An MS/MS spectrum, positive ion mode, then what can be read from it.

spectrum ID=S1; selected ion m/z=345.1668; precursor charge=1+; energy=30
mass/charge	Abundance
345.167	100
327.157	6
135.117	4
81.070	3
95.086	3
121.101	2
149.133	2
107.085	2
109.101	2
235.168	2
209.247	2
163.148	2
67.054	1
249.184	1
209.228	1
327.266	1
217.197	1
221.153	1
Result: Precursor loses H2O to 327.157. [M+Na]+ of C18H26O5; a weak lead is Zeranol, CC1CCCC(O)CCCCCc2cc(O)cc(O)c2C(=O)O1 or something close to it. Observed at 856 s.
Ranked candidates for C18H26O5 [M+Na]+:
  46% Zeranol, CC1CCCC(O)CCCCCc2cc(O)cc(O)c2C(=O)O1
  4% CCCCCCCCCC(=O)Cc1cc(O)cc(O)c1C(=O)O (in silico)
  50% not listed

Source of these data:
Acquired on: Thermo Q Exactive Orbitrap
Sample: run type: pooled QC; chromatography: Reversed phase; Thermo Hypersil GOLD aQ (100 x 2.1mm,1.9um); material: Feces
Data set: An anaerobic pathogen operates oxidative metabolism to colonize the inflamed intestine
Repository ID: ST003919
